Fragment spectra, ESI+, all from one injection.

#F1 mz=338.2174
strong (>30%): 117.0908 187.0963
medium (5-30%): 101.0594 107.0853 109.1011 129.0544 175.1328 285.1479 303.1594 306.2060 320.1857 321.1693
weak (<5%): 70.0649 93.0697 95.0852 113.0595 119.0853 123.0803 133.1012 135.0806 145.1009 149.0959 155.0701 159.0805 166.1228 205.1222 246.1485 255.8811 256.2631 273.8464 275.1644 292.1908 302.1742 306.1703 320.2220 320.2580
Likely formula C15H28O7 ([M+NH4]+, ion C15H32NO7+). tR 7.4 min.
Peaks:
- 205.1222 C13H17O2+
- 175.1328 C9H19O3+
- 159.0805 C11H11O+
- 155.0701 C8H11O3+
- 135.0806 C9H11O+
- 133.1012 C10H13+
- 129.0544 C6H9O3+
- 123.0803 C8H11O+
- 117.0908 C6H13O2+
- 109.1011 C8H13+
- 107.0853 C8H11+
- 101.0594 C5H9O2+
- 95.0852 C7H11+
- 93.0697 C7H9+

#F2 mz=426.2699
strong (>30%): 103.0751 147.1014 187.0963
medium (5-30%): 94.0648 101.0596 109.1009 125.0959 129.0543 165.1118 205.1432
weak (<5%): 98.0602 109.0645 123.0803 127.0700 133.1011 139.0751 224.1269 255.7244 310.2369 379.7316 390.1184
Ranked ion formulas (unconfirmed): C19H40NO9+, score 0.79. The first would be C19H36O9 as [M+NH4]+. If C19H40NO9+: assigned ions: 310.2369 C18H32NO3+, 205.1432 C10H21O4+, 187.0963 C9H15O4+, 165.1118 C7H17O4+, 147.1014 C7H15O3+, 133.1011 C10H13+, 129.0543 C6H9O3+, 125.0959 C8H13O+, 109.1009 C8H13+, 103.0751 C5H11O2+, 101.0596 C5H9O2+. tR 7.4 min.

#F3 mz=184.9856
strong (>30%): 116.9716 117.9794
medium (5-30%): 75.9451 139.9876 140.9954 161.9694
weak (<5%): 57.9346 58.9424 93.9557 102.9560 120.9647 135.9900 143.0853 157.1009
Reads as inorganic or metal-containing ion. tR 7.4 min.

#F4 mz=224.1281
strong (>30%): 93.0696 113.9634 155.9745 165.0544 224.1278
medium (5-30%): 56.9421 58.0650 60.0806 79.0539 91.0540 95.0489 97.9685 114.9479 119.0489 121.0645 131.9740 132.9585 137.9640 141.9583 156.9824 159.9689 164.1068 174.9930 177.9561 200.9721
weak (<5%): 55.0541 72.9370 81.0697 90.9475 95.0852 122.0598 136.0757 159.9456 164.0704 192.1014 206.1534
Tentative composition C12H18NO3+. tR 7.4 min.

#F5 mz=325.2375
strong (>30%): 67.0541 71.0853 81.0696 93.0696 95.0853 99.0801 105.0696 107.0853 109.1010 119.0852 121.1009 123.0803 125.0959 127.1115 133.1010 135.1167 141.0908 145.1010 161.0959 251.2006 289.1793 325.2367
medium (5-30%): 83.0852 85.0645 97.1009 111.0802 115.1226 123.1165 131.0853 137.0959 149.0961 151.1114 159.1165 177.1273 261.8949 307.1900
Ion formula C19H33O4+; adduct and structure open. A better scan would help confirm this. tR 7.6 min.
Peaks:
- 325.2367 precursor
- 251.2006 C16H27O2+ (loss of C3H6O2)
- 177.1273 C12H17O+
- 161.0959 C11H13O+
- 159.1165 C12H15+
- 151.1114 C10H15O+
- 149.0961 C10H13O+
- 145.1010 C11H13+
- 141.0908 C8H13O2+
- 137.0959 C9H13O+
- 135.1167 C10H15+
- 133.1010 C10H13+
- 131.0853 C10H11+
- 127.1115 C8H15O+
- 125.0959 C8H13O+
- 123.1165 C9H15+
- 123.0803 C8H11O+
- 121.1009 C9H13+
- 119.0852 C9H11+
- 111.0802 C7H11O+
- 109.1010 C8H13+
- 107.0853 C8H11+
- 105.0696 C8H9+
- 99.0801 C6H11O+
- 97.1009 C7H13+
- 95.0853 C7H11+
- 93.0696 C7H9+
- 85.0645 C5H9O+
- 83.0852 C6H11+
- 81.0696 C6H9+
- 71.0853 C5H11+
- 67.0541 C5H7+

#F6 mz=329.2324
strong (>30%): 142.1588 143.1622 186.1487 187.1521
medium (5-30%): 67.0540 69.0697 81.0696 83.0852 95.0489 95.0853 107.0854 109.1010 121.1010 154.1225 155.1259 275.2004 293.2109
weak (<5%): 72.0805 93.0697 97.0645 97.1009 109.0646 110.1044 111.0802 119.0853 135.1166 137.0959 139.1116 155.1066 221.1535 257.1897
Tentative composition C18H33O5+. This spectrum alone may not be enough to confirm it. Much of the strong signal is not assigned to this ion. tR 7.6 min.

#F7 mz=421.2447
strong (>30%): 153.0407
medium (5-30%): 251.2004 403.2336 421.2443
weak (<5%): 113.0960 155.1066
Likely formula C21H32N4O5 ([M+H]+, ion C21H33N4O5+). tR 7.6 min.
Peaks:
- 421.2443 precursor
- 403.2336 C21H31N4O4+ (loss of H2O)
- 251.2004 C16H27O2+
- 155.1066 C9H15O2+
- 153.0407 C5H5N4O2+
- 113.0960 C7H13O+

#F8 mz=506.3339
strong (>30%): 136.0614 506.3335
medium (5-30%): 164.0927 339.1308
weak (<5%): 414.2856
Ranked ion formulas (unconfirmed): C26H44N5O5+, score 0.13. By mass alone: 164.0927 C7H10N5+, 136.0614 C5H6N5+. tR 7.6 min.

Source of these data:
Acquired on: Orbitrap Fusion Lumos
Material: algal extract
Method: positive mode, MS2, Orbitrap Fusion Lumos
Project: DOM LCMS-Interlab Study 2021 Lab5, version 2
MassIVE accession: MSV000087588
